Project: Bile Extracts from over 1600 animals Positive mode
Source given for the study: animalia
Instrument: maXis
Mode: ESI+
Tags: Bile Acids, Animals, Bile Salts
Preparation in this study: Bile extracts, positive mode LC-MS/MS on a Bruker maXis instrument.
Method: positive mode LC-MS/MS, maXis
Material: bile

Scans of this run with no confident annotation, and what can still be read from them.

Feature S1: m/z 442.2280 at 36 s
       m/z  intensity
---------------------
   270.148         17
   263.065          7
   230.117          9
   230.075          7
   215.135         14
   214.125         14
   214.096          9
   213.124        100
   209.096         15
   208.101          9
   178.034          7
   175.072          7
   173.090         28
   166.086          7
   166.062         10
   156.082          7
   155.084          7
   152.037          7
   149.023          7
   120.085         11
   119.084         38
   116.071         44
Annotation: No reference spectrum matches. No confident formula. Fragments with one fitting formula: 156.082 C11H10N+, 116.071 C5H10NO2+.

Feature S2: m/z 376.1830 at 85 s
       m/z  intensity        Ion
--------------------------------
   262.131          8
   261.120         17
   258.024         11
   257.997          6
   234.123         14
   233.128         29 C13H17N2O2+
   229.041          7
   217.108          6 C10H17O5+
   215.137          6
   214.126         19
   213.125        100 C10H17N2O3+
   213.063          6
   211.107          6
   204.118          5
   191.078          7
   170.065          6
   165.123          6 C6H17N2O3+
   136.075         53
   132.069          5
   120.085          6
   116.068         13
    99.062          6
Annotation: Tentatively Tyr-Pro-Pro, NC(Cc1ccc(O)cc1)C(=O)N1CCCC1C(=O)N1CCCC1C(=O)O or a related isomer (C19H25N3O5, [M+H]+). Likely class: Polypeptides. Estimated probability 0.59.
Ranked candidates for C19H25N3O5 [M+H]+: Tyr-Pro-Pro, NC(Cc1ccc(O)cc1)C(=O)N1CCCC1C(=O)N1CCCC1C(=O)O (0.59) | something else (0.41)

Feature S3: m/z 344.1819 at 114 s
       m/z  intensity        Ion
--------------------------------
   215.085          4
   212.106          5
   202.132          5
   201.125        100 C9H17N2O3+
   200.144          5 C14H18N+
   196.068          5
   186.115          5 C9H16NO3+
   185.116          5
   184.101          7
   183.147          5
   183.090          7
   157.089          5
   156.131          5
   156.100         34
   155.119          9 C8H15N2O+
   141.102         16 C7H13N2O+
   138.091          5 C8H12NO+
   116.071         48 C5H10NO2+
   115.059          5
   110.068          5
   102.059          4
    98.017          4
Annotation: C15H26N3O6+; most likely C15H25N3O6 as [M+H]+. No structure assigned. Likely class: Carboxylic acids and derivatives. Estimated probability 0.80.
Ranked candidates for C15H25N3O6 [M+H]+: Asp-Ile-Pro, CCC(C)C(NC(=O)C(N)CC(=O)O)C(=O)N1CCCC1C(=O)O (0.28) | Asp-Leu-Pro, CC(C)CC(NC(=O)C(N)CC(=O)O)C(=O)N1CCCC1C(=O)O (0.05) | something else (0.67)

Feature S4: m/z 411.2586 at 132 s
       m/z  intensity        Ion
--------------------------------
   372.090          4
   345.155          6
   334.100          3
   310.152          6
   214.122         12
   213.123        100 C10H17N2O3+
   199.124          3
   188.904          4
   186.040          3
   173.132          3
   171.148         11
   169.135          5 C9H17N2O+
   148.076          3
   123.074          3
   116.072         17 C5H10NO2+
   110.071          3
Annotation: [M+H]+ of C20H34N4O5; probably CC(C)C(N)C(=O)NC(C(=O)N1CCCC1C(=O)N1CCCC1C(=O)O)C(C)C or a near isomer. Estimated probability 0.76.
Ranked candidates for C20H34N4O5 [M+H]+: CC(C)C(N)C(=O)NC(C(=O)N1CCCC1C(=O)N1CCCC1C(=O)O)C(C)C (0.76) | something else (0.24)

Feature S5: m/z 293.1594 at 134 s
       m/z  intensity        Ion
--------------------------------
   235.115          4
   234.110         29
   214.117          4
   199.050          5
   191.112          4
   189.112         10
   188.108        100 C12H14NO+
   170.097          4
   169.090          4
   160.066          4
   157.062          5 C6H9N2O3+
   146.095         21
   146.059          4
   137.034          4 C6H5N2O2+
   135.115          3
   131.050          7   C9H7O+
   128.080          4
   120.080          7
   107.043          6
   103.056          7
   103.037          6
    96.088          3
Annotation: C14H21N4O3+; most likely C14H20N4O3 as [M+H]+. No structure assigned. Likely class: Carboxylic acids and derivatives. Estimated probability 0.82.
Ranked candidates for C14H20N4O3 [M+H]+: N=C(N)NCCCC(=O)NC(Cc1ccccc1)C(=O)O (in silico) (0.16) | something else (0.84)

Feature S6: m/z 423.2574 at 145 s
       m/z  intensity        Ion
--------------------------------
   385.147          3
   310.173         14
   273.125          2
   245.088          5 C8H13N4O5+
   214.134          3
   214.111          3
   213.160          6 C11H21N2O2+
   213.125        100 C10H17N2O3+
   213.033          2
   212.148          3
   211.145          7 C11H19N2O2+
   203.086          9  C16H11+
   203.060          2
   195.107          4
   185.154          3
   183.155         14
   175.093          3
   158.067          4
   140.113          2
   126.056          6 C6H8NO2+
   120.081          2
   116.074         11
Annotation: Best ion formula, uncertain: C21H35N4O5+. Estimated probability 0.70.
Ranked candidates for C21H34N4O5 [M+H]+: CCC(C)C(NC(=O)C1CCCN1)C(=O)N1CCCC1C(=O)N1CCCC1C(=O)O (in silico) (0.05) | CCC(C)C(N)C(=O)N1CCCC1C(=O)N1CCCC1C(=O)N1CCCC1C(=O)O (in silico) (0.03) | CC(C)CC(N)C(=O)N1CCCC1C(=O)N1CCCC1C(=O)N1CCCC1C(=O)O (in silico) (0.03) | something else (0.89)

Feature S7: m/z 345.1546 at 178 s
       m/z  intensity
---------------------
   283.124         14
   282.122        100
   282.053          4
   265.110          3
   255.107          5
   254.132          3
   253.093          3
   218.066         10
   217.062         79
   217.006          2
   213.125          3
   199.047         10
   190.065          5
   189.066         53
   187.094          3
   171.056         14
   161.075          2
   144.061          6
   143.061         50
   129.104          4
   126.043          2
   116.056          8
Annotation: Best ion formula, uncertain: C16H26NO5S+. What was isolated is the M+1 isotope of that ion.

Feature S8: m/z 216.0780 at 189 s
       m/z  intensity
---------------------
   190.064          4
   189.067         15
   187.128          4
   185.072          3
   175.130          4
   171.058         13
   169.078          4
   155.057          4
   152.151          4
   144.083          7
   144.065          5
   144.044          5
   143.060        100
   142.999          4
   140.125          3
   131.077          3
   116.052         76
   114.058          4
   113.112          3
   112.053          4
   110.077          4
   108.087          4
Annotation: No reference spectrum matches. No confident formula. Losses from the precursor: CH3NO to 171.058. Fragments with one fitting formula: 144.083 C10H10N+.

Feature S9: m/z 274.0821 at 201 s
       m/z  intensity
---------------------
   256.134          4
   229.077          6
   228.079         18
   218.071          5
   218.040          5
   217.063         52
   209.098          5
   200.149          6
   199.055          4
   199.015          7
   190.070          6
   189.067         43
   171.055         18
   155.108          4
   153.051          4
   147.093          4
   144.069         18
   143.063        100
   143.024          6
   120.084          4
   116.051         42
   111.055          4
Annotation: C13H12N3O4+; most likely C13H11N3O4 as [M+H]+. No structure assigned.

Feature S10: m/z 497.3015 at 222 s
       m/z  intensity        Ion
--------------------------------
   497.304        100 precursor
   479.292         10
   373.290          6 C20H41N2O2S+
   372.290         14 C24H38NO2+
   372.246          5
   355.260          6 C19H35N2O4+
   354.281         10 C24H36NO+
   253.159          3
   227.085          3 C10H15N2O2S+
   213.162          6 C11H21N2O2+
   213.127          3
   208.062          6 C10H10NO4+
   199.151          4
   177.128          4 C12H17O+
   171.116          4
   161.134          3  C12H17+
   159.109          4
   157.102          5  C12H13+
   135.120          3
   135.089          3
   126.025         13 C5H6N2S+•
   120.080          4  C8H10N+
Annotation: Best ion formula, uncertain: C26H45N2O5S+. Estimated probability 0.79.

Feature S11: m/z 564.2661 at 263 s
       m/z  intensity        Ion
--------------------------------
   561.254         12
   468.334         11 C26H46NO6+ loss of O2S2
   465.285         20 C26H41O7+ loss of H5NOS2
   464.292         13 C23H46NO4S2+ loss of C3O4
   464.223         10
   339.268         24 C24H35O+
   323.273         14  C24H35+
   321.256         22
   229.190         11
   229.155         10
   217.164         12 C12H25OS+
   215.184         23 C13H27S+
   213.165         14  C16H21+
   211.149         15  C16H19+
   208.063         12
   201.165         29  C15H21+
   175.147         12
   161.138         21
   159.120         15  C9H19S+
   126.024        100 C2H8NO3S+
   119.084         13
   107.083         10
Annotation: C26H46NO8S2+; most likely C26H45NO8S2 as [M+H]+. No structure assigned. Likely class: Steroids and steroid derivatives. Estimated probability 0.84.
Ranked candidates for C26H45NO8S2 [M+H]+: taurolithocholate sulfate, CC(CCC(=O)NCCS(=O)(=O)O)C1CCC2C3CCC4CC(OS(=O)(=O)O)CCC4(C)C3CCC12C (0.47) | CC(CCC(=O)NCCS(=O)(=O)O)C1CCC2C3C(O)CC4CC(S(=O)(=O)O)CCC4(C)C3CCC12C (0.19) | something else (0.34)

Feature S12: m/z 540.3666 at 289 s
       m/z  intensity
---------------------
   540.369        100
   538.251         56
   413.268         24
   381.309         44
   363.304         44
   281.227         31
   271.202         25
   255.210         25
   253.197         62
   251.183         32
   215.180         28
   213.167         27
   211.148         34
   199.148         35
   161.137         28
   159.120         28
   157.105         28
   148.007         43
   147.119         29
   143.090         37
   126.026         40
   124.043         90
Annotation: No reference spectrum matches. No confident formula.

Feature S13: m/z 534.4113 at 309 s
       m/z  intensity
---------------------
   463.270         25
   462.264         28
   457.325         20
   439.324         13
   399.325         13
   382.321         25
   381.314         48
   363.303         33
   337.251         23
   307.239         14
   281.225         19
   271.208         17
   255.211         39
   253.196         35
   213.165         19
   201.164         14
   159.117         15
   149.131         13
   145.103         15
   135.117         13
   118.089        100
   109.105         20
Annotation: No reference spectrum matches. No confident formula. Fragments with one fitting formula: 159.117 C12H15+, 135.117 C10H15+.

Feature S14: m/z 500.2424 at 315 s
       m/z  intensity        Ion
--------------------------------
   464.280         11
   393.237          5
   376.229          4
   375.229         17 C24H32NaO2+
   374.237          4
   355.257          4
   339.266          4 C22H36NaO+
   321.261          5
   262.106          5 C12H17NNaO4+
   257.193          5
   229.164          4
   215.176          7
   208.064          4 C7H14NO4S+
   201.166          9
   173.130          4
   161.135          5
   149.999          4
   149.006          7
   148.005        100 C2H7NNaO3S+
   135.119          3
   126.022          6 C2H8NO3S+
   121.102          5   C9H13+
Annotation: Best ion formula, uncertain: C26H39NNaO5S+. Estimated probability 0.54.

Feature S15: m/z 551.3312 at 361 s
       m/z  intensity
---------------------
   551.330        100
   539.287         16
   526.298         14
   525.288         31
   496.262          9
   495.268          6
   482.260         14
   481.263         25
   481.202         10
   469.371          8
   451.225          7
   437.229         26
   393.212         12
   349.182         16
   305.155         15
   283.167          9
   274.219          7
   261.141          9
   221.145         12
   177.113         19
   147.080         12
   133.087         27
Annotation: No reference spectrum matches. No confident formula. Fragments with one fitting formula: 133.087 C6H13O3+.

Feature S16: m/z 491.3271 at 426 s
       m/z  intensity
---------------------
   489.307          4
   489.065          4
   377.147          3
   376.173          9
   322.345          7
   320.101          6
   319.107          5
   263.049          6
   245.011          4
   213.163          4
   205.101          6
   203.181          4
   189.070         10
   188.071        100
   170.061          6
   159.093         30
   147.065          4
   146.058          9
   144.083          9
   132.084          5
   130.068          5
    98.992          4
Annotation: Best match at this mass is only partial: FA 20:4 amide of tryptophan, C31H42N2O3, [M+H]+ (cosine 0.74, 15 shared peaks). No confident formula.

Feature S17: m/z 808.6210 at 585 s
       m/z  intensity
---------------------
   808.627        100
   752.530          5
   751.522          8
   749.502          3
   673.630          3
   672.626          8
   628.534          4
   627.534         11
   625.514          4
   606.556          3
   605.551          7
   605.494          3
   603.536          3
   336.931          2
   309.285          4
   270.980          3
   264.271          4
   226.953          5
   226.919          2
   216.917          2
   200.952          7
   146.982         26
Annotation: Best ion formula, uncertain: C47H87NO7P+. This scan alone may not settle the call.
